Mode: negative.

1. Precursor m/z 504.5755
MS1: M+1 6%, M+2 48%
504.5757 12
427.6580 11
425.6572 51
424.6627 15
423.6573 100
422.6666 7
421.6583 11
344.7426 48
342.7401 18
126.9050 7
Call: Likely inorganic or metal-containing ion. Confidence 0.80. tR 5.3 min.

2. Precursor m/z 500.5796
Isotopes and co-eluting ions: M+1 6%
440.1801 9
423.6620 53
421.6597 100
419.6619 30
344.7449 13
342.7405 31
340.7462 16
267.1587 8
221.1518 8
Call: Likely inorganic or metal-containing ion. Confidence 0.80. tR 5.3 min.

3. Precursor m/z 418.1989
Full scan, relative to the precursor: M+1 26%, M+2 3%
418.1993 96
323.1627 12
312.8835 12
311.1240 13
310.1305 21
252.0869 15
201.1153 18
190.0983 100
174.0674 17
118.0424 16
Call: Ion formula probably C22H24N7O2-. This scan alone may not settle the call. Confidence 0.83. tR 5.4 min.
Possible structures for C22H25N7O2 [M-H]- (probability): 24% Cn1cc(-c2[nH]c3cc(NC(=O)C(N)C4CCCCC4)cc4c3c2C=NNC4=O)cn1; 3% Cc1n[nH]c(C)c1Cc1c(C(=O)N2CCC(c3ccnc4ccnn34)CC2)noc1C; 73% other
Annotated peaks: 418.1993 precursor; 323.1627 C17H19N6O-; 310.1305 C16H16N5O2-; 201.1153 C11H13N4-; 190.0983 C10H12N3O-; 174.0674 C9H8N3O-; 118.0424 C8H6O-•

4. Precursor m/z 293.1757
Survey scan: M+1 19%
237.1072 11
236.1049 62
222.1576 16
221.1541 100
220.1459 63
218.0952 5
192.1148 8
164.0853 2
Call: [M-H]- of C17H26O4; a weak lead is CC(C)(C)C1=CC(O)(CCC(=O)O)C=C(C(C)(C)C)C1=O or something close to it. Confidence 0.51. tR 5.5 min.
Possible structures for C17H26O4 [M-H]- (probability): 44% CC(C)(C)C1=CC(O)(CCC(=O)O)C=C(C(C)(C)C)C1=O; 10% 2-(3,5-ditert-butyl-4-hydroxyphenoxy)propanoic acid, CC(Oc1cc(C(C)(C)C)c(O)c(C(C)(C)C)c1)C(=O)O; 46% other
Annotated peaks: 236.1049 C13H16O4-•; 221.1541 C14H21O2-

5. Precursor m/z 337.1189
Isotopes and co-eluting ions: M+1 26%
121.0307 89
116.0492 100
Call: Ion formula C19H17N2O4-; adduct and structure open. This scan alone may not settle the call. tR 5.6 min.

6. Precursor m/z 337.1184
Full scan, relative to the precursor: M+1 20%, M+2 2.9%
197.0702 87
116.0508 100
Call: C19H17N2O4-; most likely C19H18N2O4 as [M-H]-. No structure assigned. This scan alone may not settle the call. Confidence 0.78. tR 5.6 min.
Possible structures for C19H18N2O4 [M-H]- (probability): 23% O=C(NCCc1c[nH]c2ccccc12)OCc1ccc2c(c1)OCO2; 77% other
Annotated peaks: 197.0702 C9H11NO4-•; 116.0508 C8H6N-

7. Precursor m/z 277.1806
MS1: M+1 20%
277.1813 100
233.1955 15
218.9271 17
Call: Ion formula probably C17H25O3-. This scan alone may not settle the call. tR 6.1 min.

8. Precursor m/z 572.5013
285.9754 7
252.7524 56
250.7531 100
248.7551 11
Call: Likely inorganic or metal-containing ion. Confidence 0.80. tR 6.2 min.

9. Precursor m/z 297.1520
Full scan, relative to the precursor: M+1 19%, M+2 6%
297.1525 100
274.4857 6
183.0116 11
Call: C16H25O3S-; most likely C16H26O3S as [M-H]-. No structure assigned. Class: Benzene and substituted derivatives. This scan alone may not settle the call. Confidence 0.93. tR 6.6 min.
Possible structures for C16H26O3S [M-H]- (probability): 17% 4-decan-3-ylbenzenesulfonic acid, CCCCCCCC(CC)c1ccc(S(=O)(=O)O)cc1; 6% 4-decan-2-ylbenzenesulfonic acid, CCCCCCCCC(C)c1ccc(S(=O)(=O)O)cc1; 4% 4-decylbenzenesulfonic acid, CCCCCCCCCCc1ccc(S(=O)(=O)O)cc1; 4% 4-decan-5-ylbenzenesulfonic acid, CCCCCC(CCCC)c1ccc(S(=O)(=O)O)cc1; 3% C10-LAS, CCCCCCC(CCC)c1ccc(S(=O)(=O)O)cc1; 66% other
Annotated peaks: 297.1525 precursor; 183.0116 C8H7O3S-

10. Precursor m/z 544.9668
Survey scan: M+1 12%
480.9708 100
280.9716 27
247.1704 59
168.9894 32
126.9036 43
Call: Likely inorganic or metal-containing ion. This scan alone may not settle the call. Confidence 0.78. tR 6.7 min.

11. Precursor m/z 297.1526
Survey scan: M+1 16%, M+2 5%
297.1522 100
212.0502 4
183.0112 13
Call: Ion formula C16H25O3S-; adduct and structure open. This scan alone may not settle the call. tR 6.7 min.

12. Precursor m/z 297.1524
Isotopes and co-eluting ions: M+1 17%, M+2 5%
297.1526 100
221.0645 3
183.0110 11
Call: Ion formula C16H25O3S-; adduct and structure open. This scan alone may not settle the call. tR 6.7 min.

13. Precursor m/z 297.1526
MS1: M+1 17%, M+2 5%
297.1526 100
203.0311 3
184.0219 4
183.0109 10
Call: Ion formula C16H25O3S-; adduct and structure open. This scan alone may not settle the call. tR 6.7 min.

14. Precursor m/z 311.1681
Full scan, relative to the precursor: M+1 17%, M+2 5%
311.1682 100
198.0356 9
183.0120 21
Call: [M-H]- of C17H28O3S; a weak lead is 4-undecylbenzenesulfonic acid, CCCCCCCCCCCc1ccc(S(=O)(=O)O)cc1 or something close to it. Class: Benzene and substituted derivatives. This scan alone may not settle the call. Confidence 0.50. tR 6.8 min.
Possible structures for C17H28O3S [M-H]- (probability): 50% 4-undecylbenzenesulfonic acid, CCCCCCCCCCCc1ccc(S(=O)(=O)O)cc1; 4% 4-undecan-3-ylbenzenesulfonic acid, CCCCCCCCC(CC)c1ccc(S(=O)(=O)O)cc1; 3% C11-LAS, CCCCCCC(CCCC)c1ccc(S(=O)(=O)O)cc1; 43% other
Annotated peaks: 311.1682 precursor; 198.0356 C9H10O3S-•; 183.0120 C8H7O3S-

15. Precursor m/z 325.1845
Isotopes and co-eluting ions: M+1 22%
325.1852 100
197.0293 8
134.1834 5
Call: Ion formula C18H29O3S-; adduct and structure open. This scan alone may not settle the call. tR 6.9 min.

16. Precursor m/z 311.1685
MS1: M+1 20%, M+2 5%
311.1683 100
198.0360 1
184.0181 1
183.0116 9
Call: [M-H]- of C17H28O3S; a weak lead is 4-undecan-3-ylbenzenesulfonic acid, CCCCCCCCC(CC)c1ccc(S(=O)(=O)O)cc1 or something close to it. Class: Benzene and substituted derivatives. Confidence 0.51. tR 6.9 min.
Possible structures for C17H28O3S [M-H]- (probability): 15% 4-undecan-3-ylbenzenesulfonic acid, CCCCCCCCC(CC)c1ccc(S(=O)(=O)O)cc1; 8% 4-undecan-2-ylbenzenesulfonic acid, CCCCCCCCCC(C)c1ccc(S(=O)(=O)O)cc1; 3% C11-LAS, CCCCCCC(CCCC)c1ccc(S(=O)(=O)O)cc1; 74% other
Annotated peaks: 311.1683 precursor; 198.0360 C9H10O3S-•; 183.0116 C8H7O3S-

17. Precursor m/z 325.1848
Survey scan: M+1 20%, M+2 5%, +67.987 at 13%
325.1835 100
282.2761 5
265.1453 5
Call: Ion formula C18H29O3S-; adduct and structure open. This scan alone may not settle the call. tR 6.9 min.

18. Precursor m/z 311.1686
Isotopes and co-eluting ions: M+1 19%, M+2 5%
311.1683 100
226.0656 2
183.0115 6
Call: C17H27O3S-; most likely C17H28O3S as [M-H]-. No structure assigned. Class: Benzene and substituted derivatives. This scan alone may not settle the call. Confidence 0.89. tR 7.0 min.
Possible structures for C17H28O3S [M-H]- (probability): 47% 4-undecylbenzenesulfonic acid, CCCCCCCCCCCc1ccc(S(=O)(=O)O)cc1; 6% 4-undecan-3-ylbenzenesulfonic acid, CCCCCCCCC(CC)c1ccc(S(=O)(=O)O)cc1; 4% C11-LAS, CCCCCCC(CCCC)c1ccc(S(=O)(=O)O)cc1; 43% other
Annotated peaks: 311.1683 precursor; 183.0115 C8H7O3S-

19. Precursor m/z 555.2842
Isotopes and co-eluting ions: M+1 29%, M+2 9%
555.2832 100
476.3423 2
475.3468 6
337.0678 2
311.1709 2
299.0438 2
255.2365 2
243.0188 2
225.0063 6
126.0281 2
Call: C25H47O11S-; most likely C25H48O11S as [M-H]-. No structure assigned. tR 7.0 min.

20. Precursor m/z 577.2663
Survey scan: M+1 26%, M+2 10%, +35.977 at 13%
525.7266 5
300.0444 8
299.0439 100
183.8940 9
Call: Tentatively the lipid SQMG 16:0 (C25H48O11S, [M+Na-2H]-). Another ion of the same compound would help confirm this. Confidence 0.67. tR 7.0 min.
Annotated peaks: 299.0439 C9H15O9S-

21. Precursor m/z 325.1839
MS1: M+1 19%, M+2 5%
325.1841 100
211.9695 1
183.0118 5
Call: C18H29O3S-; most likely C18H30O3S as [M-H]-. No structure assigned. Class: Benzene and substituted derivatives. This scan alone may not settle the call. Confidence 0.93. tR 7.2 min.
Possible structures for C18H30O3S [M-H]- (probability): 17% 4-dodecan-3-ylbenzenesulfonic acid, CCCCCCCCCC(CC)c1ccc(S(=O)(=O)O)cc1; 7% 4-dodecan-2-ylbenzenesulfonic acid, CCCCCCCCCCC(C)c1ccc(S(=O)(=O)O)cc1; 5% Dodecylbenzenesulfonic acid, CCCCCCCCCCCCc1ccc(S(=O)(=O)O)cc1; 71% other
Annotated peaks: 325.1841 precursor; 183.0118 C8H7O3S-

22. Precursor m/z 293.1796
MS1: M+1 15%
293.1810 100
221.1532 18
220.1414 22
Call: Ion formula C14H29O4S-; adduct and structure open. This scan alone may not settle the call. tR 7.2 min.

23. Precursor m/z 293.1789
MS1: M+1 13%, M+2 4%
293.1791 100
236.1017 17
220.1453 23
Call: Ion formula C14H29O4S-; adduct and structure open. This scan alone may not settle the call. tR 7.3 min.

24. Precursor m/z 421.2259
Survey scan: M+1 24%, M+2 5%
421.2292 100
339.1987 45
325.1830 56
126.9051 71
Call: Ion formula probably C20H37O7S-. This scan alone may not settle the call. tR 7.3 min.

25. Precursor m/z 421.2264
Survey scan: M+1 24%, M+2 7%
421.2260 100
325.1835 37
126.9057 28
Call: C20H37O7S-; most likely C20H38O7S as [M-H]-. No structure assigned. This scan alone may not settle the call. Confidence 0.71. tR 7.3 min.
Possible structures for C20H38O7S [M-H]- (probability): 27% Docusate, CCCCC(CC)COC(=O)CC(C(=O)OCC(CC)CCCC)S(=O)(=O)O; 5% dioctyl 2-(trioxidanylsulfanyl)butanedioate, CCCCCCCCOC(=O)CC(SOOO)C(=O)OCCCCCCCC; 4% bis(2-ethylhexyl) 2-(trioxidanylsulfanyl)butanedioate, CCCCC(CC)COC(=O)CC(SOOO)C(=O)OCC(CC)CCCC; 3% 1,4-dioxo-1,4-bis(2-propylpentoxy)butane-2-sulfonic acid, CCCC(CCC)COC(=O)CC(C(=O)OCC(CCC)CCC)S(=O)(=O)O; 61% other
Annotated peaks: 421.2260 precursor; 325.1835 C18H29O3S-

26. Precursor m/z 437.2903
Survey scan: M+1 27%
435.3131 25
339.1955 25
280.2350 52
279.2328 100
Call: Ion formula probably C25H41O6-. Confidence 0.89. tR 7.5 min.
Annotated peaks: 339.1955 C22H27O3-; 279.2328 C18H31O2-

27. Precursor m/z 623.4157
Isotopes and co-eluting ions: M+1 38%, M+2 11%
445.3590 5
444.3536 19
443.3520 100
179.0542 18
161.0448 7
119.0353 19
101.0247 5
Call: Losses from the precursor: C6H12O6 to 443.3520. tR 7.7 min.

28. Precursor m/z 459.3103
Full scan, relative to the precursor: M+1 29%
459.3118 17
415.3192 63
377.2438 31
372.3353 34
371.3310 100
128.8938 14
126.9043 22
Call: Ion formula probably C28H43O5-. This scan alone may not settle the call. tR 7.8 min.

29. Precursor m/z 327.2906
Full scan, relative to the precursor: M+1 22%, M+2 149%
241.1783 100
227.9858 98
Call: Ion formula C20H39O3-; adduct and structure open. This scan alone may not settle the call. Much of the strong signal is not assigned to this ion. tR 7.9 min.

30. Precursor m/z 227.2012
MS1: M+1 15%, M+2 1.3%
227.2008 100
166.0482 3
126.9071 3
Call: Ion formula C14H27O2-; adduct and structure open. This scan alone may not settle the call. tR 8.0 min.

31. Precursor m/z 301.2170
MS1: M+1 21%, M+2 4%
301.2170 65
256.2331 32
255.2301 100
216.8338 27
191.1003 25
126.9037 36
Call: Ion formula probably C20H29O2-. This scan alone may not settle the call. Much of the strong signal is not assigned to this ion. tR 8.0 min.

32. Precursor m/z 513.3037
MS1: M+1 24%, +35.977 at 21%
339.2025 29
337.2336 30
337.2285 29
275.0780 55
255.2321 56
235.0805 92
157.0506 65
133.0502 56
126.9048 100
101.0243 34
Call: Ion formula probably C25H46NaO9-. Another ion of the same compound would help confirm this. Confidence 0.88. tR 8.0 min.
Annotated peaks: 339.2025 C15H31O8-; 275.0780 C11H15O8-; 255.2321 C16H31O2-; 235.0805 C7H16NaO7-; 157.0506 C7H9O4-; 133.0502 C5H9O4-; 101.0243 C4H5O3-

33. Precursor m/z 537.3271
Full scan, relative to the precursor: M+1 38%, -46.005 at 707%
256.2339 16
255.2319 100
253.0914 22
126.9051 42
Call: Ion formula probably C26H49O11-. Another ion of the same compound would help confirm this. tR 8.0 min.

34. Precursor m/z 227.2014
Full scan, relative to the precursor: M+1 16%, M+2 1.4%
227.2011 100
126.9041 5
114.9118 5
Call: Ion formula C14H27O2-; adduct and structure open. This scan alone may not settle the call. tR 8.0 min.

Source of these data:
Organism or sample type: Asparagopsis taxiformis
Acquired on: Bruker timsTOF
Sampling year: 2021
Material: gametophyte thalli
Time: Summer
Sample: site: Shikmona; chromatography: Reversed phase; Phenomenex Kinetex C18 (50 x 2.1mm,1.7um); sample source: sample
Study: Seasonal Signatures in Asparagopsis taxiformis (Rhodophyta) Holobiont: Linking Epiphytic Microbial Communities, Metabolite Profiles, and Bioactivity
